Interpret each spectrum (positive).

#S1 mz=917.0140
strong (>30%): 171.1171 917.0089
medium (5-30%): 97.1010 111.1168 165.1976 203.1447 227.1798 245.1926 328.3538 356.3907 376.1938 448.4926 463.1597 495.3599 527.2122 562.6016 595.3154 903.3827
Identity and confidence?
Fragments with one fitting formula: 171.1171 C13H15+, 111.1168 C8H15+, 97.1010 C7H13+. Formula: undetermined. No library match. Eluted at 75.8 min.

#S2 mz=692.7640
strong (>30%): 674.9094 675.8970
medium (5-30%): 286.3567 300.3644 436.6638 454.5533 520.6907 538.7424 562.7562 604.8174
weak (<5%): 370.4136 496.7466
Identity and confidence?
Likely inorganic or metal-containing ion. (p = 0.65). Eluted at 75.8 min.

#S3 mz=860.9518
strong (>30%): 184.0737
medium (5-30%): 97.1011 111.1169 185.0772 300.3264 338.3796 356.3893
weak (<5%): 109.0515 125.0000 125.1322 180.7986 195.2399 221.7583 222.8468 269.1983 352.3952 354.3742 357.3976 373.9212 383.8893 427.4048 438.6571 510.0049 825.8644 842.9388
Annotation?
Fragments with one fitting formula: 111.1169 C8H15+, 97.1011 C7H13+. Formula: undetermined. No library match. Eluted at 75.8 min.

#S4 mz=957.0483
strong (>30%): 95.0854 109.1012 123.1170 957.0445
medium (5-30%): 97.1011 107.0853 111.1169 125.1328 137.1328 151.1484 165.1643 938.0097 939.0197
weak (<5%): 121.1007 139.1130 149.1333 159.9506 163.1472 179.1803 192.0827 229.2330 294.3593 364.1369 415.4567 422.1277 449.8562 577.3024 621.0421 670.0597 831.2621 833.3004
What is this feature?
Fragments with one fitting formula: 165.1643 C12H21+, 151.1484 C11H19+, 149.1333 C11H17+, 137.1328 C10H17+, 125.1328 C9H17+, 123.1170 C9H15+, 121.1007 C9H13+, 111.1169 C8H15+, 109.1012 C8H13+, 107.0853 C8H11+, 97.1011 C7H13+, 95.0854 C7H11+. Formula: undetermined. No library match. Eluted at 75.9 min.

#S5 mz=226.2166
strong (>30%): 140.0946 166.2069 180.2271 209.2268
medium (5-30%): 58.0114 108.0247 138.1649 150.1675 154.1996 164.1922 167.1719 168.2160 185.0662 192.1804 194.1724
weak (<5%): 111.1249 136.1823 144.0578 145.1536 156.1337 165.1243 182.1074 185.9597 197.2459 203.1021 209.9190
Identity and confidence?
Tentative composition C14H28NO+. This scan alone may not settle the call. Some main peaks are unassigned, so the spectrum may be mixed. Eluted at 76.1 min.

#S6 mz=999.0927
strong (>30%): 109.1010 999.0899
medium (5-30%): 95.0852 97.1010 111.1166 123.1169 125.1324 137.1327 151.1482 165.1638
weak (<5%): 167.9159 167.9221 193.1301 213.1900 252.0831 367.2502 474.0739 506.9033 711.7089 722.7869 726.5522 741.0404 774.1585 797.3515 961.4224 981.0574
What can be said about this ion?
Fragments with one fitting formula: 165.1638 C12H21+, 151.1482 C11H19+, 137.1327 C10H17+, 125.1324 C9H17+, 123.1169 C9H15+, 111.1166 C8H15+, 109.1010 C8H13+, 97.1010 C7H13+, 95.0852 C7H11+. Formula: undetermined. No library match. Eluted at 76.6 min.

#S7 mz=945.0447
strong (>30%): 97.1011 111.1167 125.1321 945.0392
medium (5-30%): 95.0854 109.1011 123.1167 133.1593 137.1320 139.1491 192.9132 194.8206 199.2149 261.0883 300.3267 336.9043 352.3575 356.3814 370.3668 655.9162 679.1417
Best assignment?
Fragments with one fitting formula: 137.1320 C10H17+, 125.1321 C9H17+, 123.1167 C9H15+, 111.1167 C8H15+, 109.1011 C8H13+, 97.1011 C7H13+, 95.0854 C7H11+. Formula: undetermined. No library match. Eluted at 75.8 min.

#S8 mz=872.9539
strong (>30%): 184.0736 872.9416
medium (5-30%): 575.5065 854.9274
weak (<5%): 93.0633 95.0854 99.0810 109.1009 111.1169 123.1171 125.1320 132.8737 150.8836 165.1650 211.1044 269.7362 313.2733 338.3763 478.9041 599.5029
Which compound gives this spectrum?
Fragments with one fitting formula: 125.1320 C9H17+, 123.1171 C9H15+, 111.1169 C8H15+, 109.1009 C8H13+, 99.0810 C6H11O+, 95.0854 C7H11+. Formula: undetermined. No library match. Eluted at 76.0 min.

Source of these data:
Sample origin: Homo sapiens
Mass spectrometer: LTQ Orbitrap Velos
This injection: material: primary human microvascular endothelial cells; extract: MPLEx chloroform phase (lipids); treatment: mock infection; method: lipidomics, positive mode, HSS T3 column, LTQ Orbitrap Velos; time: 0 h
Title: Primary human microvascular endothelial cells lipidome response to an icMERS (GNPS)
